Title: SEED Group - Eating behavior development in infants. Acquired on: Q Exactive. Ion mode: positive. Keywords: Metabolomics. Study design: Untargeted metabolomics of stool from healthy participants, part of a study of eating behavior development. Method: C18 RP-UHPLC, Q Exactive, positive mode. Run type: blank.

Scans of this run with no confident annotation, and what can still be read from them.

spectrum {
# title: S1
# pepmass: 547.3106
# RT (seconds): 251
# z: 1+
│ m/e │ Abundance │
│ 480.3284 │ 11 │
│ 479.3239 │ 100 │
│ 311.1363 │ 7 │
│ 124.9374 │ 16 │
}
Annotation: Best ion formula, uncertain: C25H48NaO11+. This ion alone may not settle the call.

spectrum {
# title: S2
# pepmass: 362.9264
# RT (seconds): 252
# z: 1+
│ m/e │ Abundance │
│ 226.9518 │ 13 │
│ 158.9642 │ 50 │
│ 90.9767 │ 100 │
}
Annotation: Probably not a sample metabolite as such: salt cluster ion, C5H5O10Na6+.

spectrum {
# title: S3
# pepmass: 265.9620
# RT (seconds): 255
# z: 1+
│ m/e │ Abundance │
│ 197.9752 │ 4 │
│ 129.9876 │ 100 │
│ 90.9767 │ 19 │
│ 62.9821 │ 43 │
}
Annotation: Likely inorganic or metal-containing ion.

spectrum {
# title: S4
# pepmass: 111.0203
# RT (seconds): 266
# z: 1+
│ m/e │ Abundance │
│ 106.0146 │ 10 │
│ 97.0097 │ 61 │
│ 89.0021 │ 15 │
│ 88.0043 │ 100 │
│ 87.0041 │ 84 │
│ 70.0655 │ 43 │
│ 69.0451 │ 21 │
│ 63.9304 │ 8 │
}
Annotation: No confident match or formula.

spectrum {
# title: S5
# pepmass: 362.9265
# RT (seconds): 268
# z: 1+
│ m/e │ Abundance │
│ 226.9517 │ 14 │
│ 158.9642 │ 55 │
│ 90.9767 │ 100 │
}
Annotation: Probably not a sample metabolite as such: salt cluster ion, C5H5O10Na6+.

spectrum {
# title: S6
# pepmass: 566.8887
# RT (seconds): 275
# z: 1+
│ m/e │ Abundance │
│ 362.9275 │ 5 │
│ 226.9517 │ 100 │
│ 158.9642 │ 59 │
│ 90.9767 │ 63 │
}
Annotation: Likely inorganic or metal-containing ion.

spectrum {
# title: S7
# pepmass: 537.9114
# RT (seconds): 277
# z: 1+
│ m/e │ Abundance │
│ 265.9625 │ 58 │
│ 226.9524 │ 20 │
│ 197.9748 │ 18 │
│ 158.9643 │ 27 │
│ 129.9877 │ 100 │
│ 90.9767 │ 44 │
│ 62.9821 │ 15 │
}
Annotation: Likely inorganic or metal-containing ion.

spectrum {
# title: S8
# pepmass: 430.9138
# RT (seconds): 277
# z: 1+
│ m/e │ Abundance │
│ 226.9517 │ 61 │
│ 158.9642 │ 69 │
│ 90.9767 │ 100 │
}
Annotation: Probably not a sample metabolite as such: salt cluster ion, C6H6O12Na7+.

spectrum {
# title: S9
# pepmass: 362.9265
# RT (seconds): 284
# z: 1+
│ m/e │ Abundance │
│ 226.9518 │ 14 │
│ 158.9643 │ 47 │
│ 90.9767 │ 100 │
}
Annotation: Probably not a sample metabolite as such: salt cluster ion, C5H5O10Na6+.

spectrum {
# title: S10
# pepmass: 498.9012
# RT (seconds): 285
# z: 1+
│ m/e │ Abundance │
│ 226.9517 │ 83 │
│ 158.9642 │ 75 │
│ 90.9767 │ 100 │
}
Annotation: Probably not a sample metabolite as such: salt cluster ion, C7H3O10F6Na6+.

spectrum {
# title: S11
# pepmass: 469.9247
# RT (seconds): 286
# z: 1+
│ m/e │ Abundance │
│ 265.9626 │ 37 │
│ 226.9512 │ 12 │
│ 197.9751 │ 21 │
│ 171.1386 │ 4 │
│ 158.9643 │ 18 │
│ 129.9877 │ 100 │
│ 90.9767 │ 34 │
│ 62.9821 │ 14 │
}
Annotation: Likely inorganic or metal-containing ion.

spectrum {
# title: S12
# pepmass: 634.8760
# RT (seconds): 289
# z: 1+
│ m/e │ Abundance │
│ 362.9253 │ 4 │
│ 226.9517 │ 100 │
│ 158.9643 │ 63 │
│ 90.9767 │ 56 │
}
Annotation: Likely inorganic or metal-containing ion.

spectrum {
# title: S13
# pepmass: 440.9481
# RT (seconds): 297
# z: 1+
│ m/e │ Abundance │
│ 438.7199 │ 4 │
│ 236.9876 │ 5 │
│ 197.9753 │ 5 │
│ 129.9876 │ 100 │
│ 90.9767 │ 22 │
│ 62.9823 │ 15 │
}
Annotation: Likely inorganic or metal-containing ion.

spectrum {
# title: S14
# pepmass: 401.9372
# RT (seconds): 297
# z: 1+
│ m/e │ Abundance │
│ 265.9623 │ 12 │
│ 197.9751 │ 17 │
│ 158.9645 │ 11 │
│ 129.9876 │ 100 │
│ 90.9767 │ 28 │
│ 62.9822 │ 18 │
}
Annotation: Likely inorganic or metal-containing ion.

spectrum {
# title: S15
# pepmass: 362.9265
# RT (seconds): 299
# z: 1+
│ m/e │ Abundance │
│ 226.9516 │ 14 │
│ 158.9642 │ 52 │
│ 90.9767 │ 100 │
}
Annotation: Probably not a sample metabolite as such: salt cluster ion, C5H5O10Na6+.

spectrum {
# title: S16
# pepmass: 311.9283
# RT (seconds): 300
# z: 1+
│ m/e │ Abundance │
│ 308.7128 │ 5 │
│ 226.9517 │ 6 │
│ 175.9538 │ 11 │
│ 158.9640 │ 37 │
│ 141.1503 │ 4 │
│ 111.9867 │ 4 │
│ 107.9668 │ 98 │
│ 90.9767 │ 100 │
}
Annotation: Likely inorganic or metal-containing ion.

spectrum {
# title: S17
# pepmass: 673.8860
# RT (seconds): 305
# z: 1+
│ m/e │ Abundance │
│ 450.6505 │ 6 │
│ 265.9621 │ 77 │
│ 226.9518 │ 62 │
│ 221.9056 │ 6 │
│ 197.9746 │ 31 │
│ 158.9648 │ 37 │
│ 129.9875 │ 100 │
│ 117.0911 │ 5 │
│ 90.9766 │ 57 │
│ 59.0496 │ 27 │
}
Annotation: Likely inorganic or metal-containing ion.

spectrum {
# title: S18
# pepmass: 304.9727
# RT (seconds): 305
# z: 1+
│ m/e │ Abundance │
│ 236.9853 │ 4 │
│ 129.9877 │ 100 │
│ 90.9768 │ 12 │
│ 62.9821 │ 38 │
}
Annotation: Likely inorganic or metal-containing ion.

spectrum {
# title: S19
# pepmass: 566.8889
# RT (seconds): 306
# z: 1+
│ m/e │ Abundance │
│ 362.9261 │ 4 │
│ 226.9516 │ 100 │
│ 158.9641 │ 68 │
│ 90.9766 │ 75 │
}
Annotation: Likely inorganic or metal-containing ion.

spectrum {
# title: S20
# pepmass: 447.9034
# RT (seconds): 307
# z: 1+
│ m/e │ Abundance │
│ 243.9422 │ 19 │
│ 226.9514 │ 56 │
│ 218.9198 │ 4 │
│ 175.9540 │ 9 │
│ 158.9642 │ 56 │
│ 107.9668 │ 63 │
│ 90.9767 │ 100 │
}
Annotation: Likely inorganic or metal-containing ion.

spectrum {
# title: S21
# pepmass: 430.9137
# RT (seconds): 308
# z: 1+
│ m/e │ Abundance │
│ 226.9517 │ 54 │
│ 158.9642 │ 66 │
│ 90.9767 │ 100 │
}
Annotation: Probably not a sample metabolite as such: salt cluster ion, C6H6O12Na7+.

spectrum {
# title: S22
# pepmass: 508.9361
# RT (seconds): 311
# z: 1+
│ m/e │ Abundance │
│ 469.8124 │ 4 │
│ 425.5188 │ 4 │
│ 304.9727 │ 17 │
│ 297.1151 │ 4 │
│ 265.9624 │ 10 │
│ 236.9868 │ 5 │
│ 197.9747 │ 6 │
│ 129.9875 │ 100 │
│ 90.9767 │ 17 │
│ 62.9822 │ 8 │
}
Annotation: Likely inorganic or metal-containing ion.

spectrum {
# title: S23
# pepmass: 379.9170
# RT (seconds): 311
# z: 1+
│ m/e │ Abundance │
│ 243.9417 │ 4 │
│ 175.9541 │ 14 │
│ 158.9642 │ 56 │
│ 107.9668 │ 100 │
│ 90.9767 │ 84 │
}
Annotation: Likely inorganic or metal-containing ion.

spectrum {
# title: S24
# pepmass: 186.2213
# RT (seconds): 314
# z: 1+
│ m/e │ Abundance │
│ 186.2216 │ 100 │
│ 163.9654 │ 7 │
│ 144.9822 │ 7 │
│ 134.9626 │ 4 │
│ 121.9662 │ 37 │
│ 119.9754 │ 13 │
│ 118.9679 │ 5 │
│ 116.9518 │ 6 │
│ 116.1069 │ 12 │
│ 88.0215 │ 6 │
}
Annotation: Composition C12H28N+; not identified further. A better scan would help confirm this.

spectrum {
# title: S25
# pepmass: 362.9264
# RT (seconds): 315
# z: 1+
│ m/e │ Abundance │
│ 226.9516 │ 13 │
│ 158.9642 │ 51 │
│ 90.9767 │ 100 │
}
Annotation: Probably not a sample metabolite as such: salt cluster ion, C5H5O10Na6+.

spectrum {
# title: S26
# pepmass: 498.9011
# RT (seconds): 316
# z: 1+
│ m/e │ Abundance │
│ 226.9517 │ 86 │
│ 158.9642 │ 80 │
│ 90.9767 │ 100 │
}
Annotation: Probably not a sample metabolite as such: salt cluster ion, C7H3O10F6Na6+.

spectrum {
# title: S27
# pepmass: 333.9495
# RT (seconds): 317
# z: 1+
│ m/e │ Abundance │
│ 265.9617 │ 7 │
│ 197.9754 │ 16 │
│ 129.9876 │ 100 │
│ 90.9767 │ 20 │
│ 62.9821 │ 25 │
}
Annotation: Likely inorganic or metal-containing ion.

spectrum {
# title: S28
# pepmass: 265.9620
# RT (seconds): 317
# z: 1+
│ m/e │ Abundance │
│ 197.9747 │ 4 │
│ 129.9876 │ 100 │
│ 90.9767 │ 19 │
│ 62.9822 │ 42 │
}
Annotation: Likely inorganic or metal-containing ion.

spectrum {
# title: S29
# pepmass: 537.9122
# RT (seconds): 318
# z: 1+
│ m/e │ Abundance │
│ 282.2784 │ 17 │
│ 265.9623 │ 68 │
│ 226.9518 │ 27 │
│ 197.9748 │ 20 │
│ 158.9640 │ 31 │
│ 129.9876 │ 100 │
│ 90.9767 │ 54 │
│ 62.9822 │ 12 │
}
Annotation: Likely inorganic or metal-containing ion.

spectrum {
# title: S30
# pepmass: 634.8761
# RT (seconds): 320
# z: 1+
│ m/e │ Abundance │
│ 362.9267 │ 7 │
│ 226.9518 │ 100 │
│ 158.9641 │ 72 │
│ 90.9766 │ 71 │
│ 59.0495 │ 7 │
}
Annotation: Likely inorganic or metal-containing ion.

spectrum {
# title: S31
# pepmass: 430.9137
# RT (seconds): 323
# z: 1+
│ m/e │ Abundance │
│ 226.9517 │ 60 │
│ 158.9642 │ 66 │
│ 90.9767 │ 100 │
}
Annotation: Probably not a sample metabolite as such: salt cluster ion, C6H6O12Na7+.

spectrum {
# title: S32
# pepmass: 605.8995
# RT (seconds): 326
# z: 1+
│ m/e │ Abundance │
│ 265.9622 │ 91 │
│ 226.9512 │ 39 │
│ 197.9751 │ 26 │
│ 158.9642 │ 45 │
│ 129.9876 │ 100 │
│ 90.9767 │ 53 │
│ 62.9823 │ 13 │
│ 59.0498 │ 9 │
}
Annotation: Likely inorganic or metal-containing ion.

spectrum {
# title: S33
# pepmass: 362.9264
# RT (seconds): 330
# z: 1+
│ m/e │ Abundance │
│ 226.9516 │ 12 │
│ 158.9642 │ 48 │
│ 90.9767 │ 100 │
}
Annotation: Probably not a sample metabolite as such: salt cluster ion, C5H5O10Na6+.

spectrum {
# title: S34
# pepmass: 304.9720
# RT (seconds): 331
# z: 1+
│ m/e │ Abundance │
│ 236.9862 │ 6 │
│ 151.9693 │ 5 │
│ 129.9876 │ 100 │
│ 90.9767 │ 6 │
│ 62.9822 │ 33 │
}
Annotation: Likely inorganic or metal-containing ion.
